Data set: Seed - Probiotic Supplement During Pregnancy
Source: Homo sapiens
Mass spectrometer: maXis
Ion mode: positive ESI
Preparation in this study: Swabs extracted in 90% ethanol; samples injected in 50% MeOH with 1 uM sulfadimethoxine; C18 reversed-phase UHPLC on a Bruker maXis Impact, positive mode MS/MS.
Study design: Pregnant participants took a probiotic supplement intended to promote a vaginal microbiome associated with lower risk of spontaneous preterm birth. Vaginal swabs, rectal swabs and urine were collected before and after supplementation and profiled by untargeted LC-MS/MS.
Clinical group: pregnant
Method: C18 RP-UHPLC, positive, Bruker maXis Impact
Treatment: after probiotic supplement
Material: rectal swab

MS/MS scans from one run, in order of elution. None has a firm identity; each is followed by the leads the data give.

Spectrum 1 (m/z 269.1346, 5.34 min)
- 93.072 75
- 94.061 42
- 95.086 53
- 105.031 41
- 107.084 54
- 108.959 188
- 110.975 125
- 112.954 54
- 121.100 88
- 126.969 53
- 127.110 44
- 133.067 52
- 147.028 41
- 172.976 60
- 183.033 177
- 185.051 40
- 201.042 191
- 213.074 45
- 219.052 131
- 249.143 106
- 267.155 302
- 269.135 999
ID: Mass differences fit C4H8 to 213.074. Fragments with one fitting formula: 95.086 C7H11+, 93.072 C7H9+.

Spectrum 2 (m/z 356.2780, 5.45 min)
- 79.057 61
- 85.029 999 <C4H5O2+>
- 86.032 106
- 93.069 77 <C7H9+>
- 95.086 82 <C7H11+>
- 97.100 78 <C7H13+>
- 105.035 75 <C7H5O+>
- 107.084 97 <C8H11+>
- 121.100 90 <C9H13+>
- 133.102 66 <C10H13+>
- 135.080 62 <C9H11O+>
- 139.112 96 <C9H15O+>
- 144.102 215 <C7H14NO2+>
- 151.112 79 <C10H15O+>
- 179.001 83
- 195.173 282 <C13H23O+ (C7H15NO3 lost)>
- 213.183 208 <C13H25O2+ (C7H13NO2 lost)>
- 227.054 74
- 237.231 85
- 245.072 66
- 264.220 68 <C13H30NO4+ (C7H8 lost)>
- 265.225 101
- 277.224 107
- 278.234 102 <C14H32NO4+ (C6H6 lost)>
- 293.212 77 <C18H29O3+ (C2H9NO lost)>
- 297.203 437
- 298.206 88
- 356.280 308
ID: Tentatively the lipid CAR 13:1 (C20H37NO4, [M+H]+).

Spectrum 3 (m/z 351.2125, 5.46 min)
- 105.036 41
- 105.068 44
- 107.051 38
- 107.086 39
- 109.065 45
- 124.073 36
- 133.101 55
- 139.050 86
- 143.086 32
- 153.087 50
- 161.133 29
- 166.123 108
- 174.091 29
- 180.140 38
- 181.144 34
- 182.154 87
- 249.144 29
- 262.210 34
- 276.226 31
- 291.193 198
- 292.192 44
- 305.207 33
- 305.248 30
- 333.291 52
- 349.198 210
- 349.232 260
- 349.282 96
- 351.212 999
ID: Mass differences fit CH2O2 to 305.207, C2H4O2 to 291.193. Fragments with one fitting formula: 107.086 C8H11+.

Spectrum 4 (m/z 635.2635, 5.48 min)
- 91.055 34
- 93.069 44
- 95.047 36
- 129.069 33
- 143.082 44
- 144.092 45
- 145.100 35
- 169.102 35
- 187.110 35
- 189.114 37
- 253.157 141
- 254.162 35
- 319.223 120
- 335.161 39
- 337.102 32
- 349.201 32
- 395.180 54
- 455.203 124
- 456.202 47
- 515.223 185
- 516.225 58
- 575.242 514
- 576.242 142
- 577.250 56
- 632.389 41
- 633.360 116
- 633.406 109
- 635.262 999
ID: Mass differences fit C2H4O2 to 575.242, C6H12O6 to 455.203.

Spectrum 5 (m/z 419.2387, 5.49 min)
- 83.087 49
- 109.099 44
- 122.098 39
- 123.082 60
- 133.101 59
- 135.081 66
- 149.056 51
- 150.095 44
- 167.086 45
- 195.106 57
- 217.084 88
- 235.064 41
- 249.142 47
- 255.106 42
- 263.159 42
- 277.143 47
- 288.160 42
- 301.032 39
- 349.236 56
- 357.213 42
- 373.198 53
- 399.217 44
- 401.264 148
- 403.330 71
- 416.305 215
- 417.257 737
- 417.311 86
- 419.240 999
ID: Fragments with one fitting formula: 123.082 C8H11O+, 122.098 C8H12N+, 83.087 C6H11+.

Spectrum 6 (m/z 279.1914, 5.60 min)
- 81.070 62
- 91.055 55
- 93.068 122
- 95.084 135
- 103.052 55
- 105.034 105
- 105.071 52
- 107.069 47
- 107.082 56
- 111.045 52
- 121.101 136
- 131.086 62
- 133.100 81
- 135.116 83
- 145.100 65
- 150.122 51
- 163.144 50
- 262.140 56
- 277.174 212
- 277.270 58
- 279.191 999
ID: Tentative formulas, best first: C12H27N2O5+ (79% of fragment height).

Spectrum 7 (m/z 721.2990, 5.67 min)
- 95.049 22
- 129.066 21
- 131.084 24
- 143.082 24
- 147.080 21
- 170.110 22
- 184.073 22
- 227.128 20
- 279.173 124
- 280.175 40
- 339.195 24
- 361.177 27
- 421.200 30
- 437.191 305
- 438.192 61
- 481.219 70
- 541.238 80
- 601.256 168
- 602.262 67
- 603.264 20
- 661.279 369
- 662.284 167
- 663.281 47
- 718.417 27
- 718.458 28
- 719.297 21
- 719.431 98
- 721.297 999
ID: Mass differences fit C2H4O2 to 661.279, C6H12O6 to 541.238.

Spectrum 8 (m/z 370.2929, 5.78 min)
- 67.054 38
- 79.055 53 <C6H7+>
- 85.028 999 <C4H5O2+>
- 86.032 36
- 93.068 46 <C7H9+>
- 107.084 32
- 109.099 85
- 111.078 47
- 119.086 40
- 121.100 100 <C9H13+>
- 123.080 47 <C8H11O+>
- 129.075 32
- 135.116 52 <C10H15+>
- 144.099 104
- 145.102 42
- 147.117 38
- 149.131 55
- 157.049 35
- 180.990 44
- 191.179 78 <C14H23+ (C7H17NO4 lost)>
- 209.189 76 <C14H25O+ (C7H15NO3 lost)>
- 210.196 35
- 217.117 81
- 227.201 151 <C14H27O2+ (C7H13NO2 lost)>
- 268.267 46 <C17H34NO+ (C4H6O3 lost)>
- 311.220 297 <C18H31O4+ (C3H9N lost)>
- 312.221 93
- 370.293 565 <C21H40NO4+ (precursor)>
ID: Tentatively the lipid CAR 14:1 (C21H40NO4, [M]+).

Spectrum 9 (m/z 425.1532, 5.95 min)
- 93.071 30 <C7H9+>
- 95.084 42
- 105.034 100 <C7H5O+>
- 123.118 53 <C9H15+>
- 133.101 45
- 137.094 43 <C7H14NaO+>
- 147.117 57
- 149.059 215
- 149.132 45
- 150.066 33
- 249.146 32
- 382.047 35
- 407.332 37
- 422.258 33
- 423.266 54
- 425.153 999
ID: Best ion formula, uncertain: C22H26NaO7+. A better scan would help confirm this.
Possible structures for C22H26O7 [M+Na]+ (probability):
  2-[2-[2-(2-benzoyloxyethoxy)ethoxy]ethoxy]ethyl benzoate, O=C(OCCOCCOCCOCCOC(=O)c1ccccc1)c1ccccc1, p=0.10
  not listed, p=0.90

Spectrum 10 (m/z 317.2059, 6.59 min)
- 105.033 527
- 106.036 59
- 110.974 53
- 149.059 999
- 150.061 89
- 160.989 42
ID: Tentatively the lipid FA 18:3;O (C18H30O3, [M+Na]+). This ion alone may not settle the call.

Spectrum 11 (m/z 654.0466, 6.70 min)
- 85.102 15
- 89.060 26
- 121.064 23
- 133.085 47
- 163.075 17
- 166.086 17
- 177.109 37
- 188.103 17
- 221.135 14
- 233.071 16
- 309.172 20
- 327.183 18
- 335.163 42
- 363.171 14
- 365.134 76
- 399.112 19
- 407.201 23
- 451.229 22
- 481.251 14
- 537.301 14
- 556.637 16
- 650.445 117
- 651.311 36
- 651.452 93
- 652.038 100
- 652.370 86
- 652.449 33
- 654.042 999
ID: Fragments with one fitting formula: 89.060 C4H9O2+, 85.102 C6H13+. Possible markers: 89.060 (polyethylene glycol unit).

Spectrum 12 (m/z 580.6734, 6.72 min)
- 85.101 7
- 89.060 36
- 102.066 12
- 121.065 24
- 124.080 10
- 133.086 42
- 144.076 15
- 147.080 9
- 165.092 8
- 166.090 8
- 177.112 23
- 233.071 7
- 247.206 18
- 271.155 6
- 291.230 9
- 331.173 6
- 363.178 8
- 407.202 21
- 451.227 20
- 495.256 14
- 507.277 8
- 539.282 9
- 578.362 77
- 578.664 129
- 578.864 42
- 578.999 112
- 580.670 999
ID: Fragments with one fitting formula: 89.060 C4H9O2+, 85.101 C6H13+. Possible markers: 89.060 (polyethylene glycol unit).

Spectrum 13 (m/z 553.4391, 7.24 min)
- 71.087 49 <C5H11+>
- 83.089 27
- 85.103 141 <C6H13+>
- 87.045 35
- 89.061 750 <C4H9O2+>
- 97.104 45
- 99.120 27
- 111.120 44
- 113.132 27
- 117.091 40 <C6H13O2+>
- 123.080 21
- 125.135 24
- 127.150 41 <C9H19+>
- 133.088 999 <C6H13O3+>
- 134.091 87
- 135.101 22
- 175.102 21
- 177.114 291 <C8H17O4+>
- 179.132 24
- 183.213 44 <C13H27+>
- 227.241 24
- 327.206 46 <C14H31O8+>
- 371.235 46
- 487.370 67 <C27H51O7+ (C2H10O2 lost)>
- 504.336 41
- 505.345 23
- 550.368 36
- 551.364 53
ID: C29H61O9+; most likely C29H60O9 as [M+H]+. No structure assigned. A better scan would help confirm this.
Possible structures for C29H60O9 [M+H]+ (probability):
  CCCCCCCCCCCCCOCCOCCOCCOCCOCCOCCOCCOCCO, p=0.29
  CC(C)CCCCCCCCCCOCCOCCOCCOCCOCCOCCOCCOCCO, p=0.04
  not listed, p=0.67

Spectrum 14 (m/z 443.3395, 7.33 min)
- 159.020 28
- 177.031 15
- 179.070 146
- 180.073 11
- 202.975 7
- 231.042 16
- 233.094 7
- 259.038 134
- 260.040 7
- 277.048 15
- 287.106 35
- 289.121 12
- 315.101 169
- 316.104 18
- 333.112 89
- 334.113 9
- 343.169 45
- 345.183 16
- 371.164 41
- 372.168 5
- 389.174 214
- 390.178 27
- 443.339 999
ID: Best ion formula, uncertain: C23H48NaO6+. This ion alone may not settle the call.

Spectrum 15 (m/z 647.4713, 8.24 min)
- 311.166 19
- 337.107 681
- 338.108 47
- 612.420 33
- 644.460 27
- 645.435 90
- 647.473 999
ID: Tentative formulas, best first: C42H63O5+ (75% of fragment height).

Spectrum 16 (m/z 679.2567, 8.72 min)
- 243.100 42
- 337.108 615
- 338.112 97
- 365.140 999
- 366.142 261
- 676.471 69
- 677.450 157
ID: Tentative formulas, best first: C33H43O15+ (81% of fragment height).

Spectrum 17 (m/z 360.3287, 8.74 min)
- 81.069 28
- 103.055 61 <C8H7+>
- 105.071 999 <C8H9+>
- 106.076 95
- 122.097 204 <C8H12N+>
- 256.261 29
- 360.328 252 <C24H42NO+ (precursor)>
ID: Likely C16 0 N-Acyl 2-phenylethylamine, CCCCCCCCCCCCCCCC(=O)NCCc1ccccc1 or a close isomer (C24H41NO, [M+H]+). Likely class: Fatty Acyls.
Possible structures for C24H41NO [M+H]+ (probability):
  C16 0 N-Acyl 2-phenylethylamine, CCCCCCCCCCCCCCCC(=O)NCCc1ccccc1, p=0.80
  not listed, p=0.20

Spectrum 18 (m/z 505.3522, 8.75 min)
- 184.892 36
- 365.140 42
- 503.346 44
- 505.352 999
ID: Best ion formula, uncertain: C30H49O6+.

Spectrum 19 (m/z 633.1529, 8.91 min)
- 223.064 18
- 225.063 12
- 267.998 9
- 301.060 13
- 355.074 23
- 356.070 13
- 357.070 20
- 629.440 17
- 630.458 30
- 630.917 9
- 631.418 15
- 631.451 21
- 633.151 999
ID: Likely siloxane background ion. A better scan would help confirm this.
